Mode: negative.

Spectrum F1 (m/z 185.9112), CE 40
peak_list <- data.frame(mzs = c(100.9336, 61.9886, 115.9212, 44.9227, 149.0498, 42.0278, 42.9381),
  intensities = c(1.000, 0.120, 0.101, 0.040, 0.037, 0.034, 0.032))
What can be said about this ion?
Likely inorganic or metal-containing ion. (p = 0.65). It comes off at 4 s.

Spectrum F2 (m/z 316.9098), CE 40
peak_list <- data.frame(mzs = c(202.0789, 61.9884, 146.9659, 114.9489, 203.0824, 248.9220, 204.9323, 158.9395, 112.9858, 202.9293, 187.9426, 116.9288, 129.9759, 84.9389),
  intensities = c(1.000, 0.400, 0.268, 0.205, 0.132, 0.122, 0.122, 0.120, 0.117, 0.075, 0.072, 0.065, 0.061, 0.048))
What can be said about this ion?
Likely inorganic or metal-containing ion. (p = 0.80). It comes off at 4 s.

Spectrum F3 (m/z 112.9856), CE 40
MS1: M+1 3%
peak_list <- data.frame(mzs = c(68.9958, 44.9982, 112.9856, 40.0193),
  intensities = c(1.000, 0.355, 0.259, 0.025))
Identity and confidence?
[M-H]- of C2HF3O2, probably Trifluoroacetic acid, O=C(O)C(F)(F)F. (p = 0.81). It comes off at 9 s.
Chance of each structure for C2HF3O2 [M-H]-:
- Trifluoroacetic acid, O=C(O)C(F)(F)F: 0.81
- not listed: 0.19
Peak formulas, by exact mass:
- 112.9856 = C2F3O2- (precursor)
- 68.9958 = CF3- (CO2 lost)

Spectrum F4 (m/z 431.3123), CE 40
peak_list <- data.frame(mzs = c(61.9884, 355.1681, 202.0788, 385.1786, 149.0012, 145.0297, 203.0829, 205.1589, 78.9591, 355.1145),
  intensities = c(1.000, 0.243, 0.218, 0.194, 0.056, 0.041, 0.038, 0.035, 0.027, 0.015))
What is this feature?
Formula candidates: C22H43N2O6- (score 0.37, explains 53%). The spectrum may be mixed. It comes off at 11 s.

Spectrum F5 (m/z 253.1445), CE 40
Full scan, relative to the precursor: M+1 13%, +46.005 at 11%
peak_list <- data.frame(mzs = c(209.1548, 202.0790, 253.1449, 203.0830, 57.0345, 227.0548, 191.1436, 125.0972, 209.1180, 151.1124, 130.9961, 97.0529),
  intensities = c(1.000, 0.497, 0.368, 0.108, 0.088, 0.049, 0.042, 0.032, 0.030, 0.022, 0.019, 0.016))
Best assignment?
Tentatively C=C1C(=O)OC(CCCCCCCC)C1C(=O)O (C14H22O4, [M-H]-). (p = 0.57). It comes off at 12 s.
Chance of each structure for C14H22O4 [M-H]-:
- C=C1C(=O)OC(CCCCCCCC)C1C(=O)O: 0.57
- not listed: 0.43
Peak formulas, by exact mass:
- 253.1449 = C14H21O4- (precursor)
- 209.1548 = C13H21O2- (CO2 lost)
- 191.1436 = C13H19O- (CH2O3 lost)
- 57.0345 = C3H5O-

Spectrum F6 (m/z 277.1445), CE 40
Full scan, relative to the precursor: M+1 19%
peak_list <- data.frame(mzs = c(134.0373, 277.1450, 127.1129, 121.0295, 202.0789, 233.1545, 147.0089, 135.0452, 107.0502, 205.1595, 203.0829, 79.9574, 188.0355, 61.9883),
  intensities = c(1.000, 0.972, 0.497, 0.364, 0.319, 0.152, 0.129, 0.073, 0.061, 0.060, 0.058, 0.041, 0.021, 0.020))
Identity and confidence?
Ion C16H21O4-, likely [M-H]- of C16H22O4; structure open. Class: Benzene and substituted derivatives. (p = 0.97). It comes off at 12 s.
Chance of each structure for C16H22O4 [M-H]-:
- MEHP, CCCCC(CC)COC(=O)c1ccccc1C(=O)O: 0.30
- Octyl hydrogen phthalate, CCCCCCCCOC(=O)c1ccccc1C(=O)O: 0.11
- not listed: 0.59
Peak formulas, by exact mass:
- 277.1450 = C16H21O4- (precursor)
- 233.1545 = C15H21O2- (CO2 lost)
- 205.1595 = C14H21O- (C2O3 lost)
- 135.0452 = C8H7O2-
- 134.0373 = C8H6O2-•
- 127.1129 = C8H15O-
- 121.0295 = C7H5O2-
- 107.0502 = C7H7O-

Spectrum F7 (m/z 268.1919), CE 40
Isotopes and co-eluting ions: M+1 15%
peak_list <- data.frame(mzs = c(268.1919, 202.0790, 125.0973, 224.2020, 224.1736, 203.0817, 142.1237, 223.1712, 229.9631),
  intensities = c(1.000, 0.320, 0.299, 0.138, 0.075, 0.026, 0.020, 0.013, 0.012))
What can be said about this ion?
Best ion formula, uncertain: C15H26NO3-. (p = 0.71). It comes off at 13 s.
Chance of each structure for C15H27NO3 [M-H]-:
- C=CCCCCNC(=O)CCCCCCCC(=O)O (in silico): 0.09
- 13-hydroxyimino-oxacyclohexadecan-2-one, O=C1CCCCCCCCCCC(=NO)CCCO1: 0.05
- not listed: 0.86
Peak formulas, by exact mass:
- 268.1919 = C15H26NO3- (precursor)
- 224.2020 = C14H26NO- (CO2 lost)
- 223.1712 = C14H23O2- (CH3NO lost)
- 142.1237 = C8H16NO-
- 125.0973 = C8H13O-

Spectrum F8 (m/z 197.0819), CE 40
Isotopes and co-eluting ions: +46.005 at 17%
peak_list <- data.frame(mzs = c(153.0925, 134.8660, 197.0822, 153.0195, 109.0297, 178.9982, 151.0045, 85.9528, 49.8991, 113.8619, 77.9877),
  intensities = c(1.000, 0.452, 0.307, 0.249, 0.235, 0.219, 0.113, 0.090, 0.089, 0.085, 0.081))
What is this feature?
Ion C10H13O4-, likely [M-H]- of C10H14O4; structure open. (p = 0.77). It comes off at 14 s.
Chance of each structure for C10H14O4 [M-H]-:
- Camphanic acid, CC12CCC(C(=O)O)(OC1=O)C2(C)C: 0.10
- not listed: 0.90
Peak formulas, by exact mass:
- 197.0822 = C10H13O4- (precursor)
- 153.0925 = C9H13O2- (CO2 lost)
- 153.0195 = C7H5O4- (C3H8 lost)
- 109.0297 = C6H5O2- (C4H8O2 lost)

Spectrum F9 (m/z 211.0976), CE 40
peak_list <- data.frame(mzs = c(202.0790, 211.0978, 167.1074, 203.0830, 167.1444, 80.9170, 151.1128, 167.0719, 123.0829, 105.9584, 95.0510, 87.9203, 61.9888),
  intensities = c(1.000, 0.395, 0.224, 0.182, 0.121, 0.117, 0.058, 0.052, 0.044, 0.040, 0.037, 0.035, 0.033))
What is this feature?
Low-mass fragments fit 151.1128 C10H15O-. The spectrum may be mixed. It comes off at 14 s.

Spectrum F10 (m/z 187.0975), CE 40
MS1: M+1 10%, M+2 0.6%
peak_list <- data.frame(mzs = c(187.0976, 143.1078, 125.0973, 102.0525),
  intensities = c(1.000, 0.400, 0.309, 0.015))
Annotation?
Ion C9H15O4-, likely [M-H]- of C9H16O4; structure open. (p = 0.90). It comes off at 15 s.
Peak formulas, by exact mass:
- 187.0976 = C9H15O4- (precursor)
- 143.1078 = C8H15O2- (CO2 lost)
- 125.0973 = C8H13O- (CH2O3 lost)

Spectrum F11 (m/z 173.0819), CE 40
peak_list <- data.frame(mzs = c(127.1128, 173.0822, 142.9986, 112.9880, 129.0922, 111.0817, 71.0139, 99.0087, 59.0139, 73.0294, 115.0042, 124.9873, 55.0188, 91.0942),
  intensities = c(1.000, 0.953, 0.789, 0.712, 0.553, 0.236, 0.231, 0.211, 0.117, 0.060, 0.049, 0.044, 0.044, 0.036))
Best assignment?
Ion C8H13O4-, likely [M-H]- of C8H14O4; structure open. The spectrum may be mixed. It comes off at 16 s.

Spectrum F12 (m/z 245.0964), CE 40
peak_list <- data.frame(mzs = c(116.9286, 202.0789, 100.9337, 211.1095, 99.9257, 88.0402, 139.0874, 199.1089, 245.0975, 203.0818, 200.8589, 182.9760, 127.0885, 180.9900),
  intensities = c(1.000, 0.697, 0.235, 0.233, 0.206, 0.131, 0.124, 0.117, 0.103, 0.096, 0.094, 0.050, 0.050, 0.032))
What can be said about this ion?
Low-mass fragments fit 139.0874 C7H11N2O-, 88.0402 C3H6NO2-. The spectrum may be mixed. It comes off at 19 s.

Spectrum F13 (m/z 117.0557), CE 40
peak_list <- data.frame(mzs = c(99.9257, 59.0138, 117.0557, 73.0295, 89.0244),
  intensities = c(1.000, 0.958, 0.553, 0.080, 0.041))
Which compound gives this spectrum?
Tentatively 3-hydroxyisovaleric acid, CC(C)(O)CC(=O)O (C5H10O3, [M-H]-). The spectrum may be mixed. It comes off at 19 s.

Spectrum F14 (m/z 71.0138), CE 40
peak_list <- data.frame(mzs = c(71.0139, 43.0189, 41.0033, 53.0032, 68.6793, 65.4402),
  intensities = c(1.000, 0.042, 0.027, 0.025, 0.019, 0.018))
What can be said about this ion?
Ion C3H3O2-, likely [M-H]- of C3H4O2; structure open. (p = 0.98). It comes off at 20 s.
Chance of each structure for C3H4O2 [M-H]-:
- Acrylic acid, C=CC(=O)O: 0.11
- 3-methyloxiren-2-ol, CC1=C(O)O1: 0.11
- cycloprop-2-ene-1,2-diol, OC1=CC1O: 0.11
- 2-Hydroxyprop-2-enal, C=C(O)C=O: 0.05
- not listed: 0.62
Peak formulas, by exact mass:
- 71.0139 = C3H3O2- (precursor)
- 53.0032 = C3HO- (H2O lost)
- 43.0189 = C2H3O- (CO lost)
- 41.0033 = C2HO- (CH2O lost)

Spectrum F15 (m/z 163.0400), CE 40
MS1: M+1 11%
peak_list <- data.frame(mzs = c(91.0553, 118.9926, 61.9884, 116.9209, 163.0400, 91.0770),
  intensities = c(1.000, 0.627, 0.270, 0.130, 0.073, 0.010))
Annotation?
Composition C9H7O3-; not identified further. Much of the strong signal is not assigned to this ion. It comes off at 21 s.

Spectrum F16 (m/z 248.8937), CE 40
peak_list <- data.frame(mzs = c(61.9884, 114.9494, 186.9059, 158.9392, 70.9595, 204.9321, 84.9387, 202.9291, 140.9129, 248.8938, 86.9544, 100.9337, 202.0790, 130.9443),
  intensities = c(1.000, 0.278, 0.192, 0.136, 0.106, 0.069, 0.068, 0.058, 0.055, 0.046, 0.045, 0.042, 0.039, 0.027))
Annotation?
Likely inorganic or metal-containing ion. (p = 0.80) The spectrum may be mixed. It comes off at 22 s.

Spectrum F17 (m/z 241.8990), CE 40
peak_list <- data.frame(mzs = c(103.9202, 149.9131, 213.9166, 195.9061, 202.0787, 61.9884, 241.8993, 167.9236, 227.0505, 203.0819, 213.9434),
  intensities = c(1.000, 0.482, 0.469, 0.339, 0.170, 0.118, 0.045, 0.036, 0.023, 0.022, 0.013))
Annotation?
Likely inorganic or metal-containing ion. (p = 0.80). It comes off at 23 s.

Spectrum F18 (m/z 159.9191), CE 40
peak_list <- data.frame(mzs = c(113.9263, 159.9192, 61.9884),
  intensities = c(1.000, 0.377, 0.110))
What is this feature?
Likely inorganic or metal-containing ion. (p = 0.80). It comes off at 23 s.

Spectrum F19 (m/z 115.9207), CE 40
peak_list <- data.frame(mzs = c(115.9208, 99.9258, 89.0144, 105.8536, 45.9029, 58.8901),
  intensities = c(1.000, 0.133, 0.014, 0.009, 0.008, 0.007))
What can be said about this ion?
Likely inorganic or metal-containing ion. (p = 0.65). It comes off at 23 s.

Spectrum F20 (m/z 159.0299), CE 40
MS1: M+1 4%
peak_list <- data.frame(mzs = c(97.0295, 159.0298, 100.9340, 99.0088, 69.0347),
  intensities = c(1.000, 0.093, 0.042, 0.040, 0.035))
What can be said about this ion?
Ion C6H7O5-, likely [M-H]- of C6H8O5; structure open. (p = 0.82). It comes off at 31 s.
Peak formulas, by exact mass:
- 159.0298 = C6H7O5- (precursor)
- 99.0088 = C4H3O3- (C2H4O2 lost)
- 97.0295 = C5H5O2- (CH2O3 lost)

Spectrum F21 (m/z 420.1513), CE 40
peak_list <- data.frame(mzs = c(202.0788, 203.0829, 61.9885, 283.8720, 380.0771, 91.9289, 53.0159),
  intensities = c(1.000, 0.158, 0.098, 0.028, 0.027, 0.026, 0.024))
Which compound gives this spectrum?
Formula candidates: C20H27N3O3PS- (score 0.08, explains 79%). It comes off at 31 s.

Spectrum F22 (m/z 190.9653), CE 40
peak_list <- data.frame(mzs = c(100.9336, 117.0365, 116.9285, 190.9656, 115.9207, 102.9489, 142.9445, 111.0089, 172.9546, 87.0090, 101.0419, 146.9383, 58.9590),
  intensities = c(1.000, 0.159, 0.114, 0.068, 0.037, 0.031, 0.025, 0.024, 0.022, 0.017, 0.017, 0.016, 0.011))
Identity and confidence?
Likely inorganic or metal-containing ion. (p = 0.80). It comes off at 33 s.

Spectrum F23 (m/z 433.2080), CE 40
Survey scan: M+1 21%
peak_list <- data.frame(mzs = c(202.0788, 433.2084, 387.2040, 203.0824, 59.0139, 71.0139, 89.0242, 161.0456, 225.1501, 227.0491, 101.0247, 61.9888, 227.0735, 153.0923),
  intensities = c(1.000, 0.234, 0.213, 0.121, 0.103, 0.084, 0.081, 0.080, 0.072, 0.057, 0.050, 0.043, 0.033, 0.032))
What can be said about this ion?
Low-mass fragments fit 161.0456 C6H9O5-, 89.0242 C3H5O3-, 71.0139 C3H3O2-, 59.0139 C2H3O2-. It comes off at 34 s.

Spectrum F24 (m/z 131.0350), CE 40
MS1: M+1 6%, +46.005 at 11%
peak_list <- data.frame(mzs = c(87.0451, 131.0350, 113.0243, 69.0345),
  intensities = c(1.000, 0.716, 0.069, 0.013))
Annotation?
Tentatively Glutaric acid, O=C(O)CCCC(=O)O (C5H8O4, [M-H]-). (p = 0.65). It comes off at 35 s.
Chance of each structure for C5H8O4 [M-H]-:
- Glutaric acid, O=C(O)CCCC(=O)O: 0.65
- Methylsuccinic acid, CC(CC(=O)O)C(=O)O: 0.04
- 2-hydroxy-2-methyl-3-oxobutanoic acid, CC(=O)C(C)(O)C(=O)O: 0.03
- not listed: 0.28
Peak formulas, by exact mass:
- 131.0350 = C5H7O4- (precursor)
- 113.0243 = C5H5O3- (H2O lost)
- 87.0451 = C4H7O2- (CO2 lost)

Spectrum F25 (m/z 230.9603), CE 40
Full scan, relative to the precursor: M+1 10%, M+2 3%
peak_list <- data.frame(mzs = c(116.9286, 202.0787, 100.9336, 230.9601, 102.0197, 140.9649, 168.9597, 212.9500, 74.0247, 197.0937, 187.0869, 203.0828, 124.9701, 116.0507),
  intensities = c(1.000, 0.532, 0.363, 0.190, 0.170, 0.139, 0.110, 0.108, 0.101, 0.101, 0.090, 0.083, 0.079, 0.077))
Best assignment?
Losses from the precursor: H2O to 212.9500. It comes off at 36 s.

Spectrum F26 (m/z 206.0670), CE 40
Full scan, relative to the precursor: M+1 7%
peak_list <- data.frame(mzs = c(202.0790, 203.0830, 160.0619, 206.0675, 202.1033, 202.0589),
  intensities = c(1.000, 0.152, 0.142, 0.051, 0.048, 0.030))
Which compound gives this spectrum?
Losses from the precursor: CH2O2 to 160.0619. Low-mass fragments fit 160.0619 C6H10NO4-. It comes off at 38 s.

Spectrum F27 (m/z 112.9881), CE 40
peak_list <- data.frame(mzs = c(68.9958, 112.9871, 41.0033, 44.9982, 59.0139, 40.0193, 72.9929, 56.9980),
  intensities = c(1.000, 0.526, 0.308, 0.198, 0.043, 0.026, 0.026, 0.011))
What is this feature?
Composition C4HO4-; not identified further. May be an in-source fragment. It comes off at 54 s.

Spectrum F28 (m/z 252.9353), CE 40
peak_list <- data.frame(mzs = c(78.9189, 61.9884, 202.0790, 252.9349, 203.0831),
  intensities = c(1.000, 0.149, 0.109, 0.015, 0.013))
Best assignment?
Best ion formula, uncertain: C6H6BrO6-. (p = 0.85). It comes off at 54 s.
Peak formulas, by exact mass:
- 252.9349 = C6H6BrO6- (precursor)
- 78.9189 = Br-

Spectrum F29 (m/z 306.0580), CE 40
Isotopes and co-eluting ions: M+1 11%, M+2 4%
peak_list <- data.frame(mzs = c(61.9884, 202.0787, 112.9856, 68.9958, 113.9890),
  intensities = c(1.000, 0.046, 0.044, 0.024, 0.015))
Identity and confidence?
Formula candidates: C9H12N3O9- (score 0.62, explains 59%). It comes off at 60 s.

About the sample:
Acquired on: Thermo Orbitrap Exploris 240
Study design: Gastrolobium bilobum plants were studied to find the biosynthetic pathway leading to fluoroacetate. Plants were grown with or without sodium fluoride or fed 13C-labelled precursors, and different tissues were extracted and analysed by untargeted HILIC LC-MS.
Run type: pooled QC
This injection: treatment factor: No Treatment; chromatography: HILIC; Acquity BEH (50 mm length × 2.1 mm i.d. 1.7 µm particle size); material: Plant; tissue factor: Pooled Sample
Project: Untargeted analysis of Gastrolobium bilobum
Accession: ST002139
